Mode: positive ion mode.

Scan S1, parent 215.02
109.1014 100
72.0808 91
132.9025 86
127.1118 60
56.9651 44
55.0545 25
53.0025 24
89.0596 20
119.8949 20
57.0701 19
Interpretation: By mass alone: 89.0596 C4H9O2+, 55.0545 C4H7+. Often a marker: 89.0596 (polyethylene glycol unit); isomers are possible. It comes off at 36.6 min.

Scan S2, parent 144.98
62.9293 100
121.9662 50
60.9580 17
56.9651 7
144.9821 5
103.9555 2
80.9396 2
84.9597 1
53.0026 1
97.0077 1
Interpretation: Reads as inorganic or metal-containing ion. It comes off at 36.4 min.

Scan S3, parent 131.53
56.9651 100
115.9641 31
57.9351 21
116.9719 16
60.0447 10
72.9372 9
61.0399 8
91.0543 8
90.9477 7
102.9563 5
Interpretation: Reads as inorganic or metal-containing ion. It comes off at 37.9 min.

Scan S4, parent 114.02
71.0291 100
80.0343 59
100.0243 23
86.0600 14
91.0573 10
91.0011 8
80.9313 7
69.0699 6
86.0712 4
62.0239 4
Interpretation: Unknown. It comes off at 36.1 min.

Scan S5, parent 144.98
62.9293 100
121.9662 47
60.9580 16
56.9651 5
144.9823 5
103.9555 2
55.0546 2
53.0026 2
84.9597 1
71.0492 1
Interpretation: Reads as inorganic or metal-containing ion. It comes off at 37.2 min.

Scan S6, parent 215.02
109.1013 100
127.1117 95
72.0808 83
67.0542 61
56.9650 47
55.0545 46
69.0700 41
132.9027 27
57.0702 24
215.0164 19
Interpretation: By mass alone: 67.0542 C5H7+, 55.0545 C4H7+. It comes off at 37.8 min.

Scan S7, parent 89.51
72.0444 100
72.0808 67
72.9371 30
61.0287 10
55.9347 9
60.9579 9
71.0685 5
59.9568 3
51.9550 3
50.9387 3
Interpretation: Not annotated. It comes off at 37.9 min.

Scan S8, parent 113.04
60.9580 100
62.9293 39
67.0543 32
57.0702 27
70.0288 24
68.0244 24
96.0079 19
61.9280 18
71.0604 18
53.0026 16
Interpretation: Unassigned. It comes off at 36.4 min.

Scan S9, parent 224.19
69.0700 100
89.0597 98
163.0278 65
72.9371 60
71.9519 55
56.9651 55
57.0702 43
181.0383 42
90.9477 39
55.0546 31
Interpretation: Unassigned. It comes off at 36.8 min.

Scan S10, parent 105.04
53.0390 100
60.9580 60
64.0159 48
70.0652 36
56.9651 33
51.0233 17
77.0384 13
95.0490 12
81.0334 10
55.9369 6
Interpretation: No annotation. It comes off at 36.8 min.

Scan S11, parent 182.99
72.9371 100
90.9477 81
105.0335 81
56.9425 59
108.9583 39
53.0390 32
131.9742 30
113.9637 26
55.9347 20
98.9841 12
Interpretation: Reads as inorganic or metal-containing ion. It comes off at 37.0 min.

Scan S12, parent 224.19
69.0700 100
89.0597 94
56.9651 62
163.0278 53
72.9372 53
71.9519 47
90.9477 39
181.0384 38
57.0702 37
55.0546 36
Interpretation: Unassigned. It comes off at 36.4 min.

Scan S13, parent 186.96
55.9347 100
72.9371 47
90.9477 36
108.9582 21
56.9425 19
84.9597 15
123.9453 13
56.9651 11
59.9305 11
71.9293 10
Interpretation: Reads as inorganic or metal-containing ion. It comes off at 36.6 min.

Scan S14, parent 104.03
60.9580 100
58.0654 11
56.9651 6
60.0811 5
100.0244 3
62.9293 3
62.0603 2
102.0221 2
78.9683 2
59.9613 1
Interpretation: Not annotated. It comes off at 36.5 min.

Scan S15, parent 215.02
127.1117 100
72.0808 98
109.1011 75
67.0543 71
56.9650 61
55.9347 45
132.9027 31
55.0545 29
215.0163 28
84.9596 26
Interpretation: By mass alone: 67.0543 C5H7+, 55.0545 C4H7+. It comes off at 37.3 min.

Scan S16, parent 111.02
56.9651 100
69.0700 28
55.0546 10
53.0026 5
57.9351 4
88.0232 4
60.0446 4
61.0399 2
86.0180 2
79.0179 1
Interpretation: Not annotated. It comes off at 37.5 min.

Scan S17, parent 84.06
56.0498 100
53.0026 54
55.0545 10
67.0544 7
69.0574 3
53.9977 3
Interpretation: Not annotated. It comes off at 36.5 min.

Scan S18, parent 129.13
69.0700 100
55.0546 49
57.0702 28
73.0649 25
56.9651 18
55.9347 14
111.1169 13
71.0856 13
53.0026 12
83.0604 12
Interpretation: Unknown. It comes off at 37.6 min.

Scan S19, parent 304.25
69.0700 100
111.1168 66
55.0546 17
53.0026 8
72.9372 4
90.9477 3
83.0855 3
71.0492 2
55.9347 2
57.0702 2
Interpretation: By mass alone: 111.1168 C8H15+, 69.0700 C5H9+, 55.0546 C4H7+. It comes off at 36.4 min.

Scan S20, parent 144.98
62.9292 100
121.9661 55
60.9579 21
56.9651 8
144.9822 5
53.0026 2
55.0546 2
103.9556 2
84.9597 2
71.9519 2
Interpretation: Reads as inorganic or metal-containing ion. It comes off at 37.7 min.

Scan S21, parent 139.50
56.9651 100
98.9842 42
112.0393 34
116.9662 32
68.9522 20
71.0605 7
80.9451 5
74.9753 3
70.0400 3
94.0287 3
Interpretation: Unknown. It comes off at 36.1 min.

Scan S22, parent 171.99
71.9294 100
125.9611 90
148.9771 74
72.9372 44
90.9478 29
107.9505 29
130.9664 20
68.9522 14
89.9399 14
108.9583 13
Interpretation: Reads as inorganic or metal-containing ion. It comes off at 37.4 min.

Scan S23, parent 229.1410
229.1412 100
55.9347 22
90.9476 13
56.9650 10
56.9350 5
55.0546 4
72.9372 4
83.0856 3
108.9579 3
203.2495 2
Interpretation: Not annotated. It comes off at 37.3 min.

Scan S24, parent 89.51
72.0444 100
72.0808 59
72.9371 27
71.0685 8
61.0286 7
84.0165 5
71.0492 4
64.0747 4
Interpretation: No annotation. It comes off at 36.3 min.

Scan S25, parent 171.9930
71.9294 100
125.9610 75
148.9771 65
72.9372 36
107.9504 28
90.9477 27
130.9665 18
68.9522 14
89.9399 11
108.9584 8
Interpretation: Reads as inorganic or metal-containing ion. It comes off at 37.2 min.

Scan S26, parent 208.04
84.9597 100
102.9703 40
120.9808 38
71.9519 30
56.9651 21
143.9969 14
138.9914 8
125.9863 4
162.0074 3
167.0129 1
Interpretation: Reads as inorganic or metal-containing ion. It comes off at 36.3 min.

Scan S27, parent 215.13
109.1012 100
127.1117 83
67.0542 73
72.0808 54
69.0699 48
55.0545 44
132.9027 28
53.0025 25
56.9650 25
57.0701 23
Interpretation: By mass alone: 109.1012 C8H13+, 72.0808 C4H10N+, 69.0699 C5H9+, 67.0542 C5H7+, 57.0701 C4H9+, 55.0545 C4H7+. It comes off at 37.8 min.

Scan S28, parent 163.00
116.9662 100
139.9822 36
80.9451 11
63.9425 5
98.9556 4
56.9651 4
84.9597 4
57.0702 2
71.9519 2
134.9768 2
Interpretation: Reads as inorganic or metal-containing ion. It comes off at 36.6 min.

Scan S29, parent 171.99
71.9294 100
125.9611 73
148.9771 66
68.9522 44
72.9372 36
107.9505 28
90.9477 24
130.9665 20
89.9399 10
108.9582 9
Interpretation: Reads as inorganic or metal-containing ion. It comes off at 36.5 min.

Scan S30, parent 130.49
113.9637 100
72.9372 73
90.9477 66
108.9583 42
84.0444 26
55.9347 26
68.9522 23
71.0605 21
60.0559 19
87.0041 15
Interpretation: Unassigned. It comes off at 36.3 min.

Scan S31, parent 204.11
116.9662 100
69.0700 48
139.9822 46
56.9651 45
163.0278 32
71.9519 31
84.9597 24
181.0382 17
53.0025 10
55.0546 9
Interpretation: By mass alone: 69.0700 C5H9+, 55.0546 C4H7+. It comes off at 37.1 min.

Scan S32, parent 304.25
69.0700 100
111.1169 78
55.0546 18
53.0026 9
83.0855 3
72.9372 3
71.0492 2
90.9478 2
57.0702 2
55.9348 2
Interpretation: By mass alone: 111.1169 C8H15+, 69.0700 C5H9+, 55.0546 C4H7+. It comes off at 37.1 min.

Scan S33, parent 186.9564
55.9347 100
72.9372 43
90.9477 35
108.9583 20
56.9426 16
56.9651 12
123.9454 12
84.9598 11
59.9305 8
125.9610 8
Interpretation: Reads as inorganic or metal-containing ion. It comes off at 37.2 min.

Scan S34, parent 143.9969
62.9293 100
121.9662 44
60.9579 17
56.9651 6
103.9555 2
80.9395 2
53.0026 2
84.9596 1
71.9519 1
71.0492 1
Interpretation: Reads as inorganic or metal-containing ion. It comes off at 36.8 min.

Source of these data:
MS platform: Q Exactive
Study design: Reference metabolite standards were measured by pHILIC and HILIC LC-MS and MS/MS for metabolite identification. Standards were split into three mixtures to limit solubility, co-elution and isomer problems.
Sample metadata: run type: standard; method: MS/MS fragmentation, positive mode; material: metabolite standard mixture 2 (amino acids, organic acids, sugars, lactones, carnitine, choline)
Data set: Glasgow Polyomics Metabolite Standards (mainly amino acid, sugar, nucleotide, and TCA cycle metabolism) measured with pHILIC and HILIC gradients
Repository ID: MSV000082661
